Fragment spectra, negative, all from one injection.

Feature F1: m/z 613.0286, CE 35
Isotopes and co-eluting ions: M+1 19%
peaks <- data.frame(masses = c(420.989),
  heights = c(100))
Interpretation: Ranked ion formulas (unconfirmed): C18H17N2O22-, score 0.21. Observed at 15.7 min.

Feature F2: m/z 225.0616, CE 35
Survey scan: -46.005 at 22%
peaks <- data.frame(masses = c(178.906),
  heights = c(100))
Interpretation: Best ion formula, uncertain: C7H13O8-. This ion alone may not settle the call. Some main peaks are unassigned, so the spectrum may be mixed. Observed at 15.7 min.

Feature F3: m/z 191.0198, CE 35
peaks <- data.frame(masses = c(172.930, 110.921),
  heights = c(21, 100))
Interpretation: Best ion formula, uncertain: C6H7O7-. Some main peaks are unassigned, so the spectrum may be mixed. The spectrum may be mixed. Observed at 15.8 min.

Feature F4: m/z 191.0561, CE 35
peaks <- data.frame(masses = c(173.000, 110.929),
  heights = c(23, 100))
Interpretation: Best ion formula, uncertain: C7H11O6-. Some main peaks are unassigned, so the spectrum may be mixed. The spectrum may be mixed. Observed at 16.2 min.

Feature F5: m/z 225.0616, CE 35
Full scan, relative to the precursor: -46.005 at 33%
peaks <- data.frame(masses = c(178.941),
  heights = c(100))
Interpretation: Best ion formula, uncertain: C7H13O8-. This scan alone may not settle the call. Some main peaks are unassigned, so the spectrum may be mixed. Observed at 16.4 min.

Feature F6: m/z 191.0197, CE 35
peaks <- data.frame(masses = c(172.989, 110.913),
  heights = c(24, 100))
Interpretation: Best ion formula, uncertain: C6H7O7-. Some main peaks are unassigned, so the spectrum may be mixed. The spectrum may be mixed. Observed at 16.4 min.

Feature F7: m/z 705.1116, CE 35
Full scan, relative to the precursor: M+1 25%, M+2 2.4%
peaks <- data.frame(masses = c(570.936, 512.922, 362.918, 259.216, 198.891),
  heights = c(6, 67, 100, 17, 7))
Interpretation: Ranked ion formulas (unconfirmed): C22H29N2O24-, score 0.24. Observed at 16.5 min.

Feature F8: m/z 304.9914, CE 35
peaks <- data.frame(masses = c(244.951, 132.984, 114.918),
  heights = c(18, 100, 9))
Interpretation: Likely inorganic or metal-containing ion. (p = 0.65). Observed at 16.7 min.

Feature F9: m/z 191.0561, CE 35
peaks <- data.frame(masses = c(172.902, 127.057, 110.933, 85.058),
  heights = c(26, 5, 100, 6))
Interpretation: Best ion formula, uncertain: C7H11O6-. Some main peaks are unassigned, so the spectrum may be mixed. The spectrum may be mixed. Observed at 16.7 min.

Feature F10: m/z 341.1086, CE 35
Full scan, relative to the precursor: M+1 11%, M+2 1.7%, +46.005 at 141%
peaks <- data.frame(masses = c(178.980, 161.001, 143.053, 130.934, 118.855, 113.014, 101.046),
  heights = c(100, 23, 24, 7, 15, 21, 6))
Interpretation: Best ion formula, uncertain: C12H21O11-. This scan alone may not settle the call. Some main peaks are unassigned, so the spectrum may be mixed. Observed at 16.8 min.

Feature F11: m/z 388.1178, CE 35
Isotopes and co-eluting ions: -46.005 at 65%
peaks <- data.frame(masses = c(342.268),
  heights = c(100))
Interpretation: Best ion formula, uncertain: C13H23O13-. The selected precursor is its M+1 isotope peak. Observed at 16.8 min.

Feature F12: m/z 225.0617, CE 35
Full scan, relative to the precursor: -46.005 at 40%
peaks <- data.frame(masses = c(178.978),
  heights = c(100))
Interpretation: The ion is C7H13O8-. This scan alone may not settle the call. Some main peaks are unassigned, so the spectrum may be mixed. Observed at 16.9 min.

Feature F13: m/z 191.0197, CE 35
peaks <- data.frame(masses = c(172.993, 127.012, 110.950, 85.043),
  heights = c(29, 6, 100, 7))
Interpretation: Best ion formula, uncertain: C6H7O7-. Some main peaks are unassigned, so the spectrum may be mixed. The spectrum may be mixed. Observed at 17.0 min.

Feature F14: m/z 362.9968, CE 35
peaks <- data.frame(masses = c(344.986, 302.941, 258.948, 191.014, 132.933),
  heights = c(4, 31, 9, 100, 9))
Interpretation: Likely inorganic or metal-containing ion. This scan alone may not settle the call. (p = 0.78). Observed at 17.2 min.

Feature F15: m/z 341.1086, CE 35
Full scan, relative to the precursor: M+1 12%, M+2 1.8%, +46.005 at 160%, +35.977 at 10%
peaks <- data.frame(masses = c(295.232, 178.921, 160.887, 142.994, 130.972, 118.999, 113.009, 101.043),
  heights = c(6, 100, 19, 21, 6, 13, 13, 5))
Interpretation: Best ion formula, uncertain: C12H21O11-. This scan alone may not settle the call. Some main peaks are unassigned, so the spectrum may be mixed. Observed at 17.3 min.

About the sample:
Listed for the study as a whole: Petroselinum crispum, blank sample
Acquired on: LTQ-FT (Thermo Fisher Scientific)
Run details: cultivar: Paramount; tissue: shoot; treatment: greenhouse grown, 34S labeled
Project: LC-MS analysis of parsley
Accession: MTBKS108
